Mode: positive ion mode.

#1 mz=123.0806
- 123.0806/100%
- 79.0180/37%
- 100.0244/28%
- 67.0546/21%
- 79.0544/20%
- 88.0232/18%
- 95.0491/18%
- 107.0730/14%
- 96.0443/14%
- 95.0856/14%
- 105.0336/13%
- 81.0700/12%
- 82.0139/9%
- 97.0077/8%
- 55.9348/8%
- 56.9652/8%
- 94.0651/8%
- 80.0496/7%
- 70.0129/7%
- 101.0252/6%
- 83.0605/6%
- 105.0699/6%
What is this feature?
C8H11O+; most likely C8H10O as [M+H]+. No structure assigned. Retention time: 1.3 min.

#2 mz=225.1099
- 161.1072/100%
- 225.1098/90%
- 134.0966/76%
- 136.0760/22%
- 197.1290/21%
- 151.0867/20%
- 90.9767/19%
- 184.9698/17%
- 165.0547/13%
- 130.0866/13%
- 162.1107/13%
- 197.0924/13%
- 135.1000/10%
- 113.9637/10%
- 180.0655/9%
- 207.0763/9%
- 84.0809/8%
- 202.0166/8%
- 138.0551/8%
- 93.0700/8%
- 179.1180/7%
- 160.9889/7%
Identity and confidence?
Ion formula probably C10H18NaO4+. This scan alone may not settle the call. Much of the strong signal is not assigned to this ion. Retention time: 1.3 min.

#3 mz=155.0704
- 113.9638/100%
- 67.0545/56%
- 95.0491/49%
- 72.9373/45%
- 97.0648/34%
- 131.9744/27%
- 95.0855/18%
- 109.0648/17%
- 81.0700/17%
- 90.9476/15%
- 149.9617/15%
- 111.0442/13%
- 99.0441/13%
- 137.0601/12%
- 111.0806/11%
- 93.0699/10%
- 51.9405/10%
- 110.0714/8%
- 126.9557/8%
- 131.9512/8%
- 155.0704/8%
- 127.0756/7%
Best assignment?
The ion is C8H11O3+. Retention time: 1.3 min.
Peak formulas, by exact mass: 67.0545 C5H7+ (loss of C3H4O3) | 81.0700 C6H9+ (loss of C2H2O3) | 93.0699 C7H9+ (loss of CH2O3) | 95.0491 C6H7O+ (loss of C2H4O2) | 97.0648 C6H9O+ (loss of C2H2O2) | 99.0441 C5H7O2+ (loss of C3H4O) | 109.0648 C7H9O+ (loss of CH2O2) | 111.0442 C6H7O2+ (loss of C2H4O) | 111.0806 C7H11O+ (loss of CO2) | 127.0756 C7H11O2+ (loss of CO) | 137.0601 C8H9O2+ (loss of H2O) | 155.0704 C8H11O3+ precursor

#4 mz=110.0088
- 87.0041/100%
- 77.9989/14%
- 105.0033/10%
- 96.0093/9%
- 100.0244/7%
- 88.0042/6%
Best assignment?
Probably not a sample metabolite as such: magnesium adduct ion, MgC3H4NO2+. Retention time: 1.3 min.

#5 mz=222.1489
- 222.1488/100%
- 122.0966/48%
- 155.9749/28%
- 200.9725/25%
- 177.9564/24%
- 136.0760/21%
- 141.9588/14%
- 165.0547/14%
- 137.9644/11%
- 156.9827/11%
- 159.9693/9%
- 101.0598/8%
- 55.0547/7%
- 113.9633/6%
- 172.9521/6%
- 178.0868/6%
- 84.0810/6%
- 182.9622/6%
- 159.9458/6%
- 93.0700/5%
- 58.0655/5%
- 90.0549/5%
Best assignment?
The ion is C13H20NO2+. Retention time: 1.4 min.

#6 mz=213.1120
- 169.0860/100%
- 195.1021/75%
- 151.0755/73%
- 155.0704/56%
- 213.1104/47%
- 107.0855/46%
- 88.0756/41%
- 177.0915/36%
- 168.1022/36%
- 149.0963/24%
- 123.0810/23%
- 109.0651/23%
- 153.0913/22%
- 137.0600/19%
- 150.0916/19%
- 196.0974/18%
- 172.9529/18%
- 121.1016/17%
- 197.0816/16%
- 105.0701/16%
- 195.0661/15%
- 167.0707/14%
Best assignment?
Losses from the precursor: H2O to 195.1021, 2 H2O to 177.0915, C2H4O2 to 153.0913, CH2O2 + H2O to 149.0963. Small ions: 155.0704 C8H11O3+, 150.0916 C9H12NO+, 149.0963 C10H13O+, 123.0810 C8H11O+, 121.1016 C9H13+, 109.0651 C7H9O+, 107.0855 C8H11+, 105.0701 C8H9+, 88.0756 C4H10NO+. Formula: undetermined. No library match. Retention time: 1.4 min.

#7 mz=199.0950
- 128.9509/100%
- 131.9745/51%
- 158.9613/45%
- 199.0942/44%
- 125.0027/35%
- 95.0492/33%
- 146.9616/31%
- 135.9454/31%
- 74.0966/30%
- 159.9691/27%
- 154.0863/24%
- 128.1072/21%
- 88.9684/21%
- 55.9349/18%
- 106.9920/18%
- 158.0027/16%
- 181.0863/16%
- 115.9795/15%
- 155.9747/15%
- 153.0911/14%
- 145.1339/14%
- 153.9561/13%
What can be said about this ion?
Small ions: 154.0863 C8H12NO2+, 95.0492 C6H7O+. Formula: undetermined. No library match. Retention time: 1.4 min.

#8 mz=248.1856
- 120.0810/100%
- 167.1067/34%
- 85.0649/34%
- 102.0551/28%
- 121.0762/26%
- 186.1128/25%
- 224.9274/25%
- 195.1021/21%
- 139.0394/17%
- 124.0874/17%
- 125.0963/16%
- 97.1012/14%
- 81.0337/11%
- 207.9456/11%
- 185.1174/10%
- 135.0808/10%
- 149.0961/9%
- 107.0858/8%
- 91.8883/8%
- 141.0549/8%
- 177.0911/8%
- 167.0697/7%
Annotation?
Ion formula probably C12H26NO4+. Retention time: 1.4 min.
Peak formulas, by exact mass: 81.0337 C5H5O+ | 85.0649 C5H9O+ | 97.1012 C7H13+ | 107.0858 C8H11+ | 125.0963 C8H13O+ | 135.0808 C9H11O+ | 149.0961 C10H13O+ (loss of C2H13NO3) | 167.1067 C10H15O2+ (loss of C2H11NO2) | 185.1174 C10H17O3+ (loss of C2H9NO) | 186.1128 C9H16NO3+ (loss of C3H10O)

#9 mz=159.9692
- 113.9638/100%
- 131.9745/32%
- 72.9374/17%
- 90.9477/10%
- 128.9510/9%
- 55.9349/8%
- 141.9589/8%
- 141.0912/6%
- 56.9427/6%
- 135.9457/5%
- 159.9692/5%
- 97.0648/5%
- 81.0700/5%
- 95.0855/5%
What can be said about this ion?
Reads as inorganic or metal-containing ion. Retention time: 1.4 min.

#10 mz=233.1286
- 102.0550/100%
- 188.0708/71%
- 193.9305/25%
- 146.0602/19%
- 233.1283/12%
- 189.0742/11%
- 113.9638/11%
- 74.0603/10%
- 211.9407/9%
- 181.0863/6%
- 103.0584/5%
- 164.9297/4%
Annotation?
Likely 2-(dimethylamino)-3-(1H-indol-3-yl)propanoic acid, CN(C)C(Cc1c[nH]c2ccccc12)C(=O)O (C13H16N2O2, [M+H]+). Class: Indoles and derivatives. Retention time: 1.4 min.
Peak formulas, by exact mass: 74.0603 C3H8NO+ | 102.0550 C4H8NO2+ | 146.0602 C9H8NO+ (loss of C4H9NO) | 188.0708 C11H10NO2+ (loss of C2H7N) | 233.1283 C13H17N2O2+ precursor
Chance of each structure for C13H16N2O2 [M+H]+: 2-(dimethylamino)-3-(1H-indol-3-yl)propanoic acid, CN(C)C(Cc1c[nH]c2ccccc12)C(=O)O 0.71 | other 0.29

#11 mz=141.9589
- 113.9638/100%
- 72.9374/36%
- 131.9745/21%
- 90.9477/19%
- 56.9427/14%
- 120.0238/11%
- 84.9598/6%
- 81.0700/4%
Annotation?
Reads as inorganic or metal-containing ion. Retention time: 1.5 min.

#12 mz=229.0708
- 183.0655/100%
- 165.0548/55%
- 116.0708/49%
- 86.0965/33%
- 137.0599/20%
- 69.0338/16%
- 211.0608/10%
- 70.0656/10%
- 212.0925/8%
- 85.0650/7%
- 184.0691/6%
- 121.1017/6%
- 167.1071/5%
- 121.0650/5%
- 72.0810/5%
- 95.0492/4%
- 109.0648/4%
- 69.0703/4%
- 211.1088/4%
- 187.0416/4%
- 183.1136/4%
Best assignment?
Losses from the precursor: H2O to 211.0608, CH2O2 to 183.0655, CH2O2 + H2O to 165.0548. Small ions: 121.0650 C8H9O+, 85.0650 C5H9O+, 70.0656 C4H8N+, 69.0338 C4H5O+. Formula: undetermined. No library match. Retention time: 1.5 min.

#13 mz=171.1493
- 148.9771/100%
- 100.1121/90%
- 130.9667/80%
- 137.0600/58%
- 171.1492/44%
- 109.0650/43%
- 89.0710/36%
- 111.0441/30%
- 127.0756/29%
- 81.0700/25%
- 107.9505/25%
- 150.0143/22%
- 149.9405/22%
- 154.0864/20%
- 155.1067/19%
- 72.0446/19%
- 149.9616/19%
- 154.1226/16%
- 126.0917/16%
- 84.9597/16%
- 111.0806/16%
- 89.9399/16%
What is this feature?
Ion formula probably C9H19N2O+. Much of the strong signal is not assigned to this ion. Retention time: 1.5 min.

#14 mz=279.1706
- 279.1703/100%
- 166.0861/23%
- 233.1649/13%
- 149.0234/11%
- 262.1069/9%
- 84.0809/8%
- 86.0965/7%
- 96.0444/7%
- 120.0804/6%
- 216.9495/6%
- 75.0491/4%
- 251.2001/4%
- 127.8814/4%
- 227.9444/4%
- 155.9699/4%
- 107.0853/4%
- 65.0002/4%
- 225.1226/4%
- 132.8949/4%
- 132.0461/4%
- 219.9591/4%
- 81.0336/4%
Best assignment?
C15H23N2O3+; most likely C15H22N2O3 as [M+H]+. No structure assigned. Class: Carboxylic acids and derivatives. Retention time: 1.5 min.
Peak formulas, by exact mass: 81.0336 C5H5O+ | 84.0809 C5H10N+ | 86.0965 C5H12N+ | 96.0444 C5H6NO+ | 107.0853 C8H11+ | 120.0804 C8H10N+ | 149.0234 C8H5O3+ | 166.0861 C9H12NO2+ | 225.1226 C11H17N2O3+ (loss of C4H6) | 233.1649 C14H21N2O+ (loss of CH2O2) | 279.1703 C15H23N2O3+ precursor
Chance of each structure for C15H22N2O3 [M+H]+: H-Ile-Phe, CCC(C)C(N)C(=O)NC(Cc1ccccc1)C(=O)O 0.07 | H-Leu-Phe-OH, CC(C)CC(N)C(=O)NC(Cc1ccccc1)C(=O)O 0.06 | other 0.87

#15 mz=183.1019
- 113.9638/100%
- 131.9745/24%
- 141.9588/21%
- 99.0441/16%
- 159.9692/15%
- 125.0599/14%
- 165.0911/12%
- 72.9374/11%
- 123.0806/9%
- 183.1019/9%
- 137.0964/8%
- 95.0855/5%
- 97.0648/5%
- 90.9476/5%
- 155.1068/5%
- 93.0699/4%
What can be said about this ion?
The ion is C10H15O3+. Possibly formed in the source. Much of the strong signal is not assigned to this ion. Retention time: 1.5 min.

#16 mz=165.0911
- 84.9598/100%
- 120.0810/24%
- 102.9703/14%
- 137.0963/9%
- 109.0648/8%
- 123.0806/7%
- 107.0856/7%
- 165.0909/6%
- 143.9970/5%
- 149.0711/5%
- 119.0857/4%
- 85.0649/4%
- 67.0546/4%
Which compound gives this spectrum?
Small ions: 137.0963 C9H13O+, 123.0806 C8H11O+, 120.0810 C8H10N+, 109.0648 C7H9O+, 107.0856 C8H11+. Formula: undetermined. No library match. Retention time: 1.5 min.

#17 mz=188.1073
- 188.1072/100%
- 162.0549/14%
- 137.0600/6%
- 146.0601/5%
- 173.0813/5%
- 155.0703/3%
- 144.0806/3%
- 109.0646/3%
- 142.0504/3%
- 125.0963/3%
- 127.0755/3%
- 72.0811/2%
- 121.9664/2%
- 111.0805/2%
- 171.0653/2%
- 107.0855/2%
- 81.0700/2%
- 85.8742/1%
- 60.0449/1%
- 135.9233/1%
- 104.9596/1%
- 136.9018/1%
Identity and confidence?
Losses from the precursor: C3H6 to 146.0601. Small ions: 144.0806 C10H10N+, 107.0855 C8H11+, 81.0700 C6H9+. Formula: undetermined. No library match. Retention time: 1.5 min.

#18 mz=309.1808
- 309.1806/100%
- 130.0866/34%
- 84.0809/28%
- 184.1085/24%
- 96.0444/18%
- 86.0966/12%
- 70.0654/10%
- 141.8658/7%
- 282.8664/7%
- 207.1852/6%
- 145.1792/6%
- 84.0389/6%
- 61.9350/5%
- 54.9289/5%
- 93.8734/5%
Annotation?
C16H25N2O4+; most likely C16H24N2O4 as [M+H]+. No structure assigned. Retention time: 1.6 min.
Peak formulas, by exact mass: 70.0654 C4H8N+ | 84.0809 C5H10N+ | 86.0966 C5H12N+ | 96.0444 C5H6NO+ | 130.0866 C6H12NO2+ | 207.1852 C13H23N2+ | 309.1806 C16H25N2O4+ precursor

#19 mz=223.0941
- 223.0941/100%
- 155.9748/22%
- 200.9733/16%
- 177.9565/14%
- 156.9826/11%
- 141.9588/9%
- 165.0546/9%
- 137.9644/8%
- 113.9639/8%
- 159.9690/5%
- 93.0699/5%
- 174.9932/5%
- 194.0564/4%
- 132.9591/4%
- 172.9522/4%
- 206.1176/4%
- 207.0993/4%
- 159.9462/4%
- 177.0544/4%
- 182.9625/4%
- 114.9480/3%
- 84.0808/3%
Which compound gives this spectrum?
Small ions: 93.0699 C7H9+, 84.0808 C5H10N+. Formula: undetermined. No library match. Retention time: 1.6 min.

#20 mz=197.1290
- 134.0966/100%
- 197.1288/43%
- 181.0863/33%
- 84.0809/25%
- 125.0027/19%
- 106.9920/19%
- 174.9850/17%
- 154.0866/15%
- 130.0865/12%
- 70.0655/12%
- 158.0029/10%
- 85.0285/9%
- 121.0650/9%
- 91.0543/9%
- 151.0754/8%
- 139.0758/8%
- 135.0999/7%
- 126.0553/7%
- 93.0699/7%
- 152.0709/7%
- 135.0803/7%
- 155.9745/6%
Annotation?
Ion formula probably C10H17N2O2+. Retention time: 1.6 min.
Peak formulas, by exact mass: 70.0655 C4H8N+ | 84.0809 C5H10N+ | 85.0285 C4H5O2+ | 91.0543 C7H7+ | 93.0699 C7H9+ | 121.0650 C8H9O+ (loss of C2H8N2O) | 126.0553 C6H8NO2+ (loss of C4H9N) | 130.0865 C6H12NO2+ (loss of C4H5N) | 134.0966 C9H12N+ (loss of CH5NO2) | 135.0803 C9H11O+ (loss of CH6N2O) | 139.0758 C8H11O2+ (loss of C2H6N2) | 151.0754 C9H11O2+ (loss of CH6N2) | 152.0709 C8H10NO2+ (loss of C2H7N) | 154.0866 C8H12NO2+ (loss of C2H5N) | 197.1288 C10H17N2O2+ precursor

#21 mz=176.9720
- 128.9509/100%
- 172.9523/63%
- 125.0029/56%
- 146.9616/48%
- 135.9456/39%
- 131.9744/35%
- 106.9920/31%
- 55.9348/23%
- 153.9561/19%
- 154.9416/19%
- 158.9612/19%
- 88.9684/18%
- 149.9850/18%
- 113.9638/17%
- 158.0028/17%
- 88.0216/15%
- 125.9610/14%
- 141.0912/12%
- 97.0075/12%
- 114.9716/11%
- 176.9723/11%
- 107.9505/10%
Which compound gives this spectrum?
Reads as inorganic or metal-containing ion. Retention time: 1.6 min.

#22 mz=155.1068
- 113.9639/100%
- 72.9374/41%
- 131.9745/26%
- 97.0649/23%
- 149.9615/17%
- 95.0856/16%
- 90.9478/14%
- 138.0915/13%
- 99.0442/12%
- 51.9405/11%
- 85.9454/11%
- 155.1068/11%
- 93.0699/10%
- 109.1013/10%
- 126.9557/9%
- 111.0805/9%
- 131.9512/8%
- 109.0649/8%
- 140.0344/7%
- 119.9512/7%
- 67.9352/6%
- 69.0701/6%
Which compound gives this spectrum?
C9H15O2+; most likely C9H14O2 as [M+H]+. No structure assigned. Much of the strong signal is not assigned to this ion. Retention time: 1.7 min.

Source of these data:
Source: Homo sapiens
Instrument: Q Exactive
Method: positive mode, Q Exactive
Clinical group: schizophrenia
Material: stool
Study: Schizophrenia and aging study
Repository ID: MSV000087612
